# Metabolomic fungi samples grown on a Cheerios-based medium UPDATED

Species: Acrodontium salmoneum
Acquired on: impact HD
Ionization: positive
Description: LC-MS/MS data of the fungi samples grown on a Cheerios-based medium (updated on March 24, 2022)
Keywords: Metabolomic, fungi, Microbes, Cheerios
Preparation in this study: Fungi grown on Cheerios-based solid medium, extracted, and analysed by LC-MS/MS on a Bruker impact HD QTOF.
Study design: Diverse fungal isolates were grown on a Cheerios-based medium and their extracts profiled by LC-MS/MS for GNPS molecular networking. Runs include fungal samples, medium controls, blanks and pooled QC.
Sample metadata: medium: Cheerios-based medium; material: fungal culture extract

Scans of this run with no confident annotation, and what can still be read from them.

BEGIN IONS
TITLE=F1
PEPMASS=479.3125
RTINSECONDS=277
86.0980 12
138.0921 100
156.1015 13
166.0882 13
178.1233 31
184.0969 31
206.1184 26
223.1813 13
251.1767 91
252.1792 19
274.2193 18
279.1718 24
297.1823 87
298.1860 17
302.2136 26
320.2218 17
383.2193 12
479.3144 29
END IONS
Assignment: Tentative composition C26H43N2O6+.
Assigned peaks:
  479.3144: C26H43N2O6+ (precursor)
  383.2193: C19H31N2O6+ (C7H12 lost)
  302.2136: C19H28NO2+
  297.1823: C15H25N2O4+
  279.1718: C15H23N2O3+
  251.1767: C14H23N2O2+
  223.1813: C13H23N2O+
  206.1184: C12H16NO2+
  184.0969: C9H14NO3+
  178.1233: C11H16NO+
  138.0921: C8H12NO+

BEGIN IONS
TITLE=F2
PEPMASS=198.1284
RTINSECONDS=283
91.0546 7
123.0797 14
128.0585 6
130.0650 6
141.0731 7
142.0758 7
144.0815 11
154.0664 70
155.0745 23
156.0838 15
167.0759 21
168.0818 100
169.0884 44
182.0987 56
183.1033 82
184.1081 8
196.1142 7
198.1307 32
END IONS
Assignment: Tentative composition C14H16N+. The call may need more than this one scan.
Assigned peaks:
  198.1307: C14H16N+ (precursor)
  169.0884: C12H11N+•
  168.0818: C12H10N+ (C2H6 lost)
  155.0745: C11H9N+•
  154.0664: C11H8N+ (C3H8 lost)
  144.0815: C10H10N+ (C4H6 lost)
  130.0650: C9H8N+ (C5H8 lost)
  91.0546: C7H7+

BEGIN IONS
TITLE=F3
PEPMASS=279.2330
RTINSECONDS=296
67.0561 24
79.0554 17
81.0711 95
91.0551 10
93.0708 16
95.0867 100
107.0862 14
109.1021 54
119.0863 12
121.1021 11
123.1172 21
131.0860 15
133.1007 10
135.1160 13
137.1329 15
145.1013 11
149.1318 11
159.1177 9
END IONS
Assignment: Likely the lipid FA 18:3 (C18H30O2, [M+H]+).
Assigned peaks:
  145.1013: C11H13+
  137.1329: C10H17+
  131.0860: C10H11+
  123.1172: C9H15+
  121.1021: C9H13+
  119.0863: C9H11+
  109.1021: C8H13+
  107.0862: C8H11+
  95.0867: C7H11+
  93.0708: C7H9+
  91.0551: C7H7+
  81.0711: C6H9+
  79.0554: C6H7+

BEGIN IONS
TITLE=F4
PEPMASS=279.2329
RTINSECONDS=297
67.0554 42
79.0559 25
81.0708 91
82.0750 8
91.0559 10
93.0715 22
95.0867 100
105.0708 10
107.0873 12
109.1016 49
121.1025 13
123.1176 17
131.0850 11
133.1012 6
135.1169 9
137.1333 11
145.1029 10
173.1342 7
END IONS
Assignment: Composition C18H31O2+; not identified further. This scan alone may not settle the call.
Assigned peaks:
  137.1333: C10H17+
  135.1169: C10H15+
  133.1012: C10H13+
  123.1176: C9H15+
  121.1025: C9H13+
  109.1016: C8H13+
  105.0708: C8H9+
  95.0867: C7H11+
  81.0708: C6H9+
  67.0554: C5H7+

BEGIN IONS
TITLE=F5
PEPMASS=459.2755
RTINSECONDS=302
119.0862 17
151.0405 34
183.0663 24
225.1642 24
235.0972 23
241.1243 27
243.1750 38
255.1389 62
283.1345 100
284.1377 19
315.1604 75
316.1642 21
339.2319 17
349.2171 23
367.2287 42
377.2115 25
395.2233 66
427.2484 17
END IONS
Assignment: Candidate ion formulas, none certain: C27H39O6+, score 0.75. Under C27H39O6+: assigned ions: 427.2484 C26H35O5+, 395.2233 C25H31O4+, 377.2115 C25H29O3+, 367.2287 C24H31O3+, 349.2171 C24H29O2+, 339.2319 C23H31O2+, 315.1604 C19H23O4+, 283.1345 C18H19O3+, 255.1389 C17H19O2+, 243.1750 C17H23O+, 241.1243 C16H17O2+, 235.0972 C13H15O4+, 225.1642 C17H21+, 183.0663 C9H11O4+, 151.0405 C8H7O3+, 119.0862 C9H11+. Losses from the precursor: CH4O to 427.2484.

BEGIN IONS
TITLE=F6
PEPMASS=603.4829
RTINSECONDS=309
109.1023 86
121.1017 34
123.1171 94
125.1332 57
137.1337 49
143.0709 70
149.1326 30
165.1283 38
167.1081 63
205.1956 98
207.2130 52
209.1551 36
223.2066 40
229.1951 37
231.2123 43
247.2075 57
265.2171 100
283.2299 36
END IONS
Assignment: Candidate ion formulas, none certain: C34H67O8+, score 0.37. By mass alone: 167.1081 C10H15O2+, 165.1283 C11H17O+, 149.1326 C11H17+, 143.0709 C7H11O3+, 137.1337 C10H17+, 125.1332 C9H17+, 123.1171 C9H15+, 121.1017 C9H13+, 109.1023 C8H13+.

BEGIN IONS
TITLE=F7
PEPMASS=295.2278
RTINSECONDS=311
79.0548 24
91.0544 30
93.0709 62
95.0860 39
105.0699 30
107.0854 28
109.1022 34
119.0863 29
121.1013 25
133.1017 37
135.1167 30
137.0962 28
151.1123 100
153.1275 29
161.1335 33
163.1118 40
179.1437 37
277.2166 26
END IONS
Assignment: Ion C18H31O3+, likely [M+H]+ of C18H30O3; structure open.
Assigned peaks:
  277.2166: C18H29O2+ (H2O lost)
  179.1437: C12H19O+
  163.1118: C11H15O+
  161.1335: C12H17+
  153.1275: C10H17O+
  151.1123: C10H15O+
  137.0962: C9H13O+
  135.1167: C10H15+
  133.1017: C10H13+
  121.1013: C9H13+
  119.0863: C9H11+
  109.1022: C8H13+
  107.0854: C8H11+
  105.0699: C8H9+
  95.0860: C7H11+
  93.0709: C7H9+
  91.0544: C7H7+
  79.0548: C6H7+

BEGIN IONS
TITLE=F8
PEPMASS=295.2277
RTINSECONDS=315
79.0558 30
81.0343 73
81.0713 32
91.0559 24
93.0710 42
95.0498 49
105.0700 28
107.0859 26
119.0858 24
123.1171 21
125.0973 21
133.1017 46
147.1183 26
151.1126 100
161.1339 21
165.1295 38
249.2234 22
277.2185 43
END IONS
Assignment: Likely the lipid FA 18:3;O (C18H30O3, [M+H]+).
Assigned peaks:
  277.2185: C18H29O2+ (H2O lost)
  249.2234: C17H29O+ (CH2O2 lost)
  161.1339: C12H17+
  151.1126: C10H15O+
  147.1183: C11H15+
  133.1017: C10H13+
  125.0973: C8H13O+
  123.1171: C9H15+
  119.0858: C9H11+
  107.0859: C8H11+
  105.0700: C8H9+
  95.0498: C6H7O+
  93.0710: C7H9+
  81.0343: C5H5O+

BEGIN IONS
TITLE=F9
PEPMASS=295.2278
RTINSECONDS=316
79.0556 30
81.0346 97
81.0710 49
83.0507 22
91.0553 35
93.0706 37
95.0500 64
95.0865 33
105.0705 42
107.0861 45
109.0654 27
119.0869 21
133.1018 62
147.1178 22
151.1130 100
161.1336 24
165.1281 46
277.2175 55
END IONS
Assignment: Likely the lipid FA 18:3;O (C18H30O3, [M+H]+).
Assigned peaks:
  277.2175: C18H29O2+ (H2O lost)
  165.1281: C11H17O+
  161.1336: C12H17+
  151.1130: C10H15O+
  147.1178: C11H15+
  133.1018: C10H13+
  119.0869: C9H11+
  109.0654: C7H9O+
  107.0861: C8H11+
  105.0705: C8H9+
  95.0865: C7H11+
  95.0500: C6H7O+
  93.0706: C7H9+
  91.0553: C7H7+
  81.0710: C6H9+
  81.0346: C5H5O+

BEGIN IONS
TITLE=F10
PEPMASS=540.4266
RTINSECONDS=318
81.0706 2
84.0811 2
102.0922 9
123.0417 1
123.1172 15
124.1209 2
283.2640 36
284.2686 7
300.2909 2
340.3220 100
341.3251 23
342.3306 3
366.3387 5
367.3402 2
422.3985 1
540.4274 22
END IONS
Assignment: Ion C31H58NO6+, likely [M+H]+ of C31H57NO6; structure open. Class: Fatty Acyls.
Candidates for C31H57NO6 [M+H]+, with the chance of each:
  CCCCCCCCCCCCCCCC(=O)OCCN1C(C)(C)CC(OC(=O)CCC(=O)O)CC1(C)C (in silico) (23%)
  something else (77%)
Assigned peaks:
  540.4274: C31H58NO6+ (precursor)
  366.3387: C23H44NO2+
  340.3220: C21H42NO2+
  283.2640: C18H35O2+
  123.1172: C9H15+
  102.0922: C5H12NO+

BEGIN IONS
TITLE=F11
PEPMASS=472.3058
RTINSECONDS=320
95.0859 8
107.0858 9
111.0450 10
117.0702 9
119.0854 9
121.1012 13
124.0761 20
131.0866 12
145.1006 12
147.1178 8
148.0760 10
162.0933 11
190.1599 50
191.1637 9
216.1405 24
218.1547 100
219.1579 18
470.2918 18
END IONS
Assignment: By mass alone: 147.1178 C11H15+, 131.0866 C10H11+, 124.0761 C7H10NO+, 121.1012 C9H13+, 119.0854 C9H11+, 117.0702 C9H9+, 111.0450 C6H7O2+, 107.0858 C8H11+, 95.0859 C7H11+.

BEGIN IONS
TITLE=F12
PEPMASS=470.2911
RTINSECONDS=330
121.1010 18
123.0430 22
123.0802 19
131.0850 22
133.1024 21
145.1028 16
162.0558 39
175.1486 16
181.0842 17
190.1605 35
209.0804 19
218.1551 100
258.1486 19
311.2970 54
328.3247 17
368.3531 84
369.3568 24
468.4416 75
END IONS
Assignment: Tentative composition C28H40NO5+.

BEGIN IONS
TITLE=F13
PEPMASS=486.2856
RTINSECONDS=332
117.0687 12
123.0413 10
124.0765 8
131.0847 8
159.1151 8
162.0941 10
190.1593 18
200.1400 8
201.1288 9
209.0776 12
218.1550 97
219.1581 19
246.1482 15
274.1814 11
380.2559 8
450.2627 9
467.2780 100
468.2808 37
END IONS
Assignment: By mass alone: 124.0765 C7H10NO+.

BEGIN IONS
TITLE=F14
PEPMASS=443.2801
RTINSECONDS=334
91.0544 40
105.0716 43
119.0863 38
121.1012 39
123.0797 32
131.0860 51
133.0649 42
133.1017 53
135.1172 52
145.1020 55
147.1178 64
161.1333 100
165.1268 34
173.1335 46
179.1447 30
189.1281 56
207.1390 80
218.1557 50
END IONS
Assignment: Tentative composition C27H39O5+. This scan alone may not settle the call.
Candidates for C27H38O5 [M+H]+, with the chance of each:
  CCC(=O)OC1CCC2(C)C(CCC3C2CCC2(C)C(c4ccc(=O)oc4)CCC32O)C1 (13%)
  something else (87%)
Assigned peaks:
  207.1390: C13H19O2+
  189.1281: C13H17O+
  179.1447: C12H19O+
  173.1335: C13H17+
  161.1333: C12H17+
  147.1178: C11H15+
  145.1020: C11H13+
  135.1172: C10H15+
  133.1017: C10H13+
  133.0649: C9H9O+
  131.0860: C10H11+
  121.1012: C9H13+
  119.0863: C9H11+
  91.0544: C7H7+

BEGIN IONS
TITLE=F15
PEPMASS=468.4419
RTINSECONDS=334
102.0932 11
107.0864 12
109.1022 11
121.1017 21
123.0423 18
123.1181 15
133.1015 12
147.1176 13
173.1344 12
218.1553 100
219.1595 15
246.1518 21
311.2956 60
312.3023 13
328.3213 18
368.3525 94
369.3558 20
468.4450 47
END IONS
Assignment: Tentative composition C29H58NO3+.
Assigned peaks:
  468.4450: C29H58NO3+ (precursor)
  368.3525: C23H46NO2+
  328.3213: C20H42NO2+
  311.2956: C20H39O2+
  147.1176: C11H15+
  133.1015: C10H13+
  123.1181: C9H15+
  121.1017: C9H13+
  109.1022: C8H13+
  107.0864: C8H11+

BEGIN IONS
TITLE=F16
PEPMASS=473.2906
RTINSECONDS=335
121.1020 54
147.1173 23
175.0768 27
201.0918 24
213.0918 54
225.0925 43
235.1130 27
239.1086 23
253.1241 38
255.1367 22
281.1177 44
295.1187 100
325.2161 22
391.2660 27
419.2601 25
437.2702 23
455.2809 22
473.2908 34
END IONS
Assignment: Tentative composition C28H41O6+.
Assigned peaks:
  473.2908: C28H41O6+ (precursor)
  455.2809: C28H39O5+ (H2O lost)
  437.2702: C28H37O4+ (2 H2O lost)
  419.2601: C28H35O3+ (3 H2O lost)
  391.2660: C27H35O2+ (CH6O4 lost)
  295.1187: C15H19O6+
  253.1241: C17H17O2+
  239.1086: C16H15O2+
  235.1130: C17H15O+
  225.0925: C15H13O2+
  213.0918: C14H13O2+
  201.0918: C13H13O2+
  175.0768: C11H11O2+
  147.1173: C11H15+
  121.1020: C9H13+

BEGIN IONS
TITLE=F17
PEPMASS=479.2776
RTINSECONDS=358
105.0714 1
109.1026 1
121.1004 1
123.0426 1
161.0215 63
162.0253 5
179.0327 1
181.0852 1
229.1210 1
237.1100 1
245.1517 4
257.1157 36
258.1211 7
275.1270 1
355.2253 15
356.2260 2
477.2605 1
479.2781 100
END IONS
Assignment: Tentative composition C28H40NaO5+.
Candidates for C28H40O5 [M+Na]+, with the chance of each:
  Aszonapyrone A, C=C1CCC2C(C)(CCC3C(C)(C)C(OC(C)=O)CCC32C)C1Cc1c(O)cc(C)oc1=O (40%)
  Sartorypyrone A, C=C1CCC(OC(C)=O)C(C)(C)C1CCC(C)=CCCC(C)=CCc1c(O)cc(C)oc1=O (6%)
  Chevalone C, CC(=O)OC1CCC2(C)C(CCC3(C)C4Cc5c(oc(C)cc5=O)OC4(C)CCC32)C1(C)C (4%)
  something else (50%)
Assigned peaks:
  479.2781: C28H40NaO5+ (precursor)
  355.2253: C21H32NaO3+
  257.1157: C14H18NaO3+
  245.1517: C14H22NaO2+
  161.0215: C7H6NaO3+

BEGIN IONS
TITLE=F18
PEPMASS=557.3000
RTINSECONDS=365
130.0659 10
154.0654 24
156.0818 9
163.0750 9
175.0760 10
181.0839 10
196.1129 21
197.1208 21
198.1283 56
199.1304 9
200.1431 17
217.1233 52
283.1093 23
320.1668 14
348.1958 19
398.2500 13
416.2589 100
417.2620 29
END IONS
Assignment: By mass alone: 156.0818 C11H10N+, 130.0659 C9H8N+.

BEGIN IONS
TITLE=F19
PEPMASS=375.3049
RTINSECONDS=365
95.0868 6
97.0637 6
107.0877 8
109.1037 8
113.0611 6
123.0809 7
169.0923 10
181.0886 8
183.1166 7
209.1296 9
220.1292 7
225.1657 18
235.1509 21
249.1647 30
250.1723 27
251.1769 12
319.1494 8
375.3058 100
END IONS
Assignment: Tentative composition C28H39+. This scan alone may not settle the call.

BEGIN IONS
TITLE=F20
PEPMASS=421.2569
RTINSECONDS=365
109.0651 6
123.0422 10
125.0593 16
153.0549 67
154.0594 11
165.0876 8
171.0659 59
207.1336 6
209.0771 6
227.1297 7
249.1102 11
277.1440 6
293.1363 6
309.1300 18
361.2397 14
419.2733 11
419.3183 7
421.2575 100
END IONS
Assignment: Tentative composition C22H38NaO6+.
Assigned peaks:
  421.2575: C22H38NaO6+ (precursor)
  361.2397: C22H33O4+ (H5NaO2 lost)
  293.1363: C14H22NaO5+
  249.1102: C12H18NaO4+
  227.1297: C12H19O4+
  171.0659: C8H11O4+
  153.0549: C8H9O3+
  125.0593: C7H9O2+
  109.0651: C7H9O+

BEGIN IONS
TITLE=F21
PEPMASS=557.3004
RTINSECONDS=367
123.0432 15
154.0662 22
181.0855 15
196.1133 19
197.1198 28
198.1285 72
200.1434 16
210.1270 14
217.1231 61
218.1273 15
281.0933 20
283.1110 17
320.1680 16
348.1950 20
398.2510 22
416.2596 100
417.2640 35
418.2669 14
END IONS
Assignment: No confident match or formula.

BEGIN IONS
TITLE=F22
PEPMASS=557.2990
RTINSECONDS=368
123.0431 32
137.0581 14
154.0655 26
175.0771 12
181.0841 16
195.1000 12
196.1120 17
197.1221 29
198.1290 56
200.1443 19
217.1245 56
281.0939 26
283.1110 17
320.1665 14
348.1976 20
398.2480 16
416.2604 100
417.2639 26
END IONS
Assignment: No confident match or formula.

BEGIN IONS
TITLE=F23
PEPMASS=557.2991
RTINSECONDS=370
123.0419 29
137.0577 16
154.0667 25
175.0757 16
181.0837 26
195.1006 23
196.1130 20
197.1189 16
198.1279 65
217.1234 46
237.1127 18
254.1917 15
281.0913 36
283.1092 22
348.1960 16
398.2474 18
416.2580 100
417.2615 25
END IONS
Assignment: No annotation.

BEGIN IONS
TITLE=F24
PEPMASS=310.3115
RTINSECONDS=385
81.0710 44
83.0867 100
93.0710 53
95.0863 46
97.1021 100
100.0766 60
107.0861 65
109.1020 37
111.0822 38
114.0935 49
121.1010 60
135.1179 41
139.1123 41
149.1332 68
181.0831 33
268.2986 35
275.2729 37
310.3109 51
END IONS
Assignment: Ion C20H40NO+, likely [M+H]+ of C20H39NO; structure open.
Assigned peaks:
  310.3109: C20H40NO+ (precursor)
  149.1332: C11H17+
  139.1123: C9H15O+
  135.1179: C10H15+
  121.1010: C9H13+
  109.1020: C8H13+
  107.0861: C8H11+
  100.0766: C5H10NO+
  97.1021: C7H13+
  95.0863: C7H11+
  93.0710: C7H9+
  83.0867: C6H11+
  81.0710: C6H9+

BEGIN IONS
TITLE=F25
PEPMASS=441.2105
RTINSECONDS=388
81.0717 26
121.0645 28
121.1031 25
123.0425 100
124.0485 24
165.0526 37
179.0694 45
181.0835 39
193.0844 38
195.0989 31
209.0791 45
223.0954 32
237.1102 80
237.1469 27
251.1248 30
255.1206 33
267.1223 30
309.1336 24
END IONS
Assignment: Ion C20H34NaO9+, likely [M+Na]+ of C20H34O9; structure open. This scan alone may not settle the call.
Assigned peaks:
  309.1336: C14H22NaO6+
  267.1223: C12H20NaO5+
  255.1206: C11H20NaO5+
  237.1469: C12H22NaO3+
  237.1102: C11H18NaO4+
  223.0954: C10H16NaO4+
  209.0791: C9H14NaO4+
  193.0844: C9H14NaO3+
  181.0835: C8H14NaO3+
  179.0694: C8H12NaO3+
  165.0526: C7H10NaO3+
  121.0645: C8H9O+
